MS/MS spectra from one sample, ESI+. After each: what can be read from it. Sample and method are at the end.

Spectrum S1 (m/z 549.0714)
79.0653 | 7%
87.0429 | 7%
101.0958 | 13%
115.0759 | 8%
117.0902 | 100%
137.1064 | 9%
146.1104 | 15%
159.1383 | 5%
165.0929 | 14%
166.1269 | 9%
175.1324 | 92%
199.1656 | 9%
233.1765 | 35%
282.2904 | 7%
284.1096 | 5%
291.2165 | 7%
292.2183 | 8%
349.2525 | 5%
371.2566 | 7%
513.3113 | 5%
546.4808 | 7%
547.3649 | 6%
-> Fragments with one fitting formula: 159.1383 C9H19O2+, 101.0958 C6H13O+. Formula: undetermined. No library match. Observed at 8.8 min.

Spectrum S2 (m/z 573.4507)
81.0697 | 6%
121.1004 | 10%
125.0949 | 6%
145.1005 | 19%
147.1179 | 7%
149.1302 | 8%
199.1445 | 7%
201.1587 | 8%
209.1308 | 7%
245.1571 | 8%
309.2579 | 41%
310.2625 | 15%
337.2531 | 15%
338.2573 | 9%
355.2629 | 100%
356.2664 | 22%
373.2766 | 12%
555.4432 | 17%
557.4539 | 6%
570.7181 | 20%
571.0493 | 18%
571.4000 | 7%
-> Likely formula C36H60O5 ([M+H]+, ion C36H61O5+). Confidence 0.83. Observed at 8.8 min.
Possible structures for C36H60O5 [M+H]+ (probability): CCCCCCCCCCCC(=O)OC1CCC2(C)C(CCC3C2CC(=O)C2(C)C(C(C)CCC(=O)O)CCC32)C1 (in silico): 0.10; not listed: 0.90
Annotated peaks: 81.0697 C6H9+; 121.1004 C9H13+; 125.0949 C8H13O+; 145.1005 C11H13+; 309.2579 C23H33+; 355.2629 C24H35O2+

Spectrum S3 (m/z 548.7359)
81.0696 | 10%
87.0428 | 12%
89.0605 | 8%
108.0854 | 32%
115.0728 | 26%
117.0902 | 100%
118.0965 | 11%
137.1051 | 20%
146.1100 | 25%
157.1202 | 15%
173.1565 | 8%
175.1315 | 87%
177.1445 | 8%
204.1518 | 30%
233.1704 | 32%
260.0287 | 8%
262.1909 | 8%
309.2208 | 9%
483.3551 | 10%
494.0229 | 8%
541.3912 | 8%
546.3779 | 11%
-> Fragments with one fitting formula: 81.0696 C6H9+. Formula: undetermined. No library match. Observed at 8.8 min.

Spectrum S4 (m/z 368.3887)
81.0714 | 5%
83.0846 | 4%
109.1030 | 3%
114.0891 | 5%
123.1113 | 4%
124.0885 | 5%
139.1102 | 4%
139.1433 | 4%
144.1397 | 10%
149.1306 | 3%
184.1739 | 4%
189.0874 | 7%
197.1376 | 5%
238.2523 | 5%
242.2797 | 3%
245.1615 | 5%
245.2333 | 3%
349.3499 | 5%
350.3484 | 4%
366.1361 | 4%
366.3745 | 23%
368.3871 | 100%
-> Ion formula probably C24H50NO+. This scan alone may not settle the call. Observed at 8.9 min.

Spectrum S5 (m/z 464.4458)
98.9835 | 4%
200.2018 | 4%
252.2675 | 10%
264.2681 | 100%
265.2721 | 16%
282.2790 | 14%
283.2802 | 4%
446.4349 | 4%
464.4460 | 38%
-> Ion formula probably C30H58NO2+. This scan alone may not settle the call. Confidence 0.89. Observed at 8.8 min.
Annotated peaks: 252.2675 C17H34N+; 264.2681 C18H34N+; 282.2790 C18H36NO+ (loss of C12H22O); 464.4460 C30H58NO2+ (precursor)

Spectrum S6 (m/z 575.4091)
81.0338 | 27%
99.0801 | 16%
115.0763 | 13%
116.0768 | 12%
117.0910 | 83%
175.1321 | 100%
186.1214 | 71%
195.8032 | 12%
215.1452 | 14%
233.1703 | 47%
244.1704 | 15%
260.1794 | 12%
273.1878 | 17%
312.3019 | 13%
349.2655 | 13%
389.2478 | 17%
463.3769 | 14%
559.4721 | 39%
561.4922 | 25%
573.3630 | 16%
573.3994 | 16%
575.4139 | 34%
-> Fragments with one fitting formula: 117.0910 C6H13O2+, 99.0801 C6H11O+, 81.0338 C5H5O+. Formula: undetermined. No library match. Observed at 8.9 min.

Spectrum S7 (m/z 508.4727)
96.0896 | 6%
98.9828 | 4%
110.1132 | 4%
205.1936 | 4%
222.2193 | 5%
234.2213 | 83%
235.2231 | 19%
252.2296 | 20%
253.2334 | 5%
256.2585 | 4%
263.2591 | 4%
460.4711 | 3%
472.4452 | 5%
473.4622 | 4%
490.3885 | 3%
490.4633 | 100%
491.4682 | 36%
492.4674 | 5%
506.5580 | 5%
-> Ion formula C32H62NO3+; adduct and structure open. This scan alone may not settle the call. Observed at 9.0 min.

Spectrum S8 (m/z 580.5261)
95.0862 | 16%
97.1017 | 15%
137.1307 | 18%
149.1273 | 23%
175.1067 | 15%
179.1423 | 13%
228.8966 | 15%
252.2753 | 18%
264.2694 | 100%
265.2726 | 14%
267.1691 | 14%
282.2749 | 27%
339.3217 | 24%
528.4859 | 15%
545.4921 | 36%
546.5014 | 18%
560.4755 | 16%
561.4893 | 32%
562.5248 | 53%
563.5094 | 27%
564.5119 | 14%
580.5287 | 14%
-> Ion formula C36H70NO4+; adduct and structure open. This scan alone may not settle the call. Observed at 8.9 min.

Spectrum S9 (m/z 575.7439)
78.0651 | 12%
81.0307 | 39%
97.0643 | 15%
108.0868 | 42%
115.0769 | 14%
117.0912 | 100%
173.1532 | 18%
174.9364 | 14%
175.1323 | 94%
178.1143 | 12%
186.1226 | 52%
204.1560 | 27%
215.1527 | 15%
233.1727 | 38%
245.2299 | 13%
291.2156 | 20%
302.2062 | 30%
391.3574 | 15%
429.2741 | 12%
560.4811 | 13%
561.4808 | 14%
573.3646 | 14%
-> Fragments with one fitting formula: 173.1532 C10H21O2+, 117.0912 C6H13O2+. Formula: undetermined. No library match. Observed at 8.9 min.

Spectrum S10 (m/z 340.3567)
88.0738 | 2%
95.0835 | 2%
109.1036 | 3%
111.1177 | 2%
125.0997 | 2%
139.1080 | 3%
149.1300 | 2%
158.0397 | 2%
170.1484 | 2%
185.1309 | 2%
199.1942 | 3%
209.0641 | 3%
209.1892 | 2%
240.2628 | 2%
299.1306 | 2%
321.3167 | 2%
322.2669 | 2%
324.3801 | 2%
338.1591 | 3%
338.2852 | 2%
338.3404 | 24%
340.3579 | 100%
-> Ion formula probably C22H46NO+. Observed at 8.9 min.

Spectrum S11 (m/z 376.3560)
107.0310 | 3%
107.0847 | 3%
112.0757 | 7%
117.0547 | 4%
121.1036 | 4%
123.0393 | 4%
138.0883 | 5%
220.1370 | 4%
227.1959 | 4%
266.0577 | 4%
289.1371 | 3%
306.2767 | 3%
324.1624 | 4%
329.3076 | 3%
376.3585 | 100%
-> Ion formula probably C25H46NO+. This scan alone may not settle the call. Observed at 8.8 min.

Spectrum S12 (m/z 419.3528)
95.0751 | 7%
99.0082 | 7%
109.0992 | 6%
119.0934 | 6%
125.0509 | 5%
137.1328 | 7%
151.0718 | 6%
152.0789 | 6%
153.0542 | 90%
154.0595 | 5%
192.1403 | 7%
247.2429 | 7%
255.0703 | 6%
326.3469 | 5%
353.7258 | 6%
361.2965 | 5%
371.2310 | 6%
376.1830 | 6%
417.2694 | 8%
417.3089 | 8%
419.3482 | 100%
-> Fragments with one fitting formula: 153.0542 C8H9O3+, 137.1328 C10H17+, 99.0082 C4H3O3+. Formula: undetermined. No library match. Observed at 9.0 min.

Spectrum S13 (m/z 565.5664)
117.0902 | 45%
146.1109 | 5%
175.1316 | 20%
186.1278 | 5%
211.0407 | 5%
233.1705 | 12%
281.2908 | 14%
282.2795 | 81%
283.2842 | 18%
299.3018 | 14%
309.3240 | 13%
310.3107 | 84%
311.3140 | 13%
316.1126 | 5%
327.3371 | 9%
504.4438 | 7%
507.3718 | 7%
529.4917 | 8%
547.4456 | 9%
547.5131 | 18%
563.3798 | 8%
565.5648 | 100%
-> Likely formula C36H72N2O2 ([M+H]+, ion C36H73N2O2+). Confidence 0.78. Observed at 8.9 min.
Possible structures for C36H72N2O2 [M+H]+ (probability): N-[2-(hexadecanoylamino)ethyl]octadecanamide, CCCCCCCCCCCCCCCCCC(=O)NCCNC(=O)CCCCCCCCCCCCCCC: 0.31; N-[4-(hexadecanoylamino)butyl]hexadecanamide, CCCCCCCCCCCCCCCC(=O)NCCCCNC(=O)CCCCCCCCCCCCCCC: 0.13; not listed: 0.56
Annotated peaks: 117.0902 C6H13O2+; 282.2795 C18H36NO+; 310.3107 C20H40NO+; 327.3371 C20H43N2O+; 565.5648 C36H73N2O2+ (precursor)

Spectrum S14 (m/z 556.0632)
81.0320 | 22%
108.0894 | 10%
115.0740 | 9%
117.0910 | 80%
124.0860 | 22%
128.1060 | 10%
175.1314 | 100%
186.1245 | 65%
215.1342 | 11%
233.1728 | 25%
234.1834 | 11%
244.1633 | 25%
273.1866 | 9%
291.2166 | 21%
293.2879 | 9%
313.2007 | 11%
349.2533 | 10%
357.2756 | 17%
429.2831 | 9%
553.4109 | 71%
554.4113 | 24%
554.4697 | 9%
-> Fragments with one fitting formula: 117.0910 C6H13O2+. Formula: undetermined. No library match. Observed at 8.8 min.

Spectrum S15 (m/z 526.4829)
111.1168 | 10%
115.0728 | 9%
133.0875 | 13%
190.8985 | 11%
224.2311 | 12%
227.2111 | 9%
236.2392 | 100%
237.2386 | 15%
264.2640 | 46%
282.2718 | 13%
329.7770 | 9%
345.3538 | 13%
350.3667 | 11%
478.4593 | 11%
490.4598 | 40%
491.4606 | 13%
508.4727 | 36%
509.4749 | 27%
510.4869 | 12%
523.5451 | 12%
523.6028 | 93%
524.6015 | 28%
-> Ion formula C32H64NO4+; adduct and structure open. Some main peaks are unassigned, so the spectrum may be mixed. Observed at 9.0 min.

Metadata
Organism: Homo sapiens
MS platform: maXis impact HD
Material: stool (fecal swab)
Method: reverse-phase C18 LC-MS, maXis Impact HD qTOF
Extract: 90% ethanol-water
Dataset: American Gut Phase 1 - Metabolomics
Keywords: human, stool, fecal, metabolome
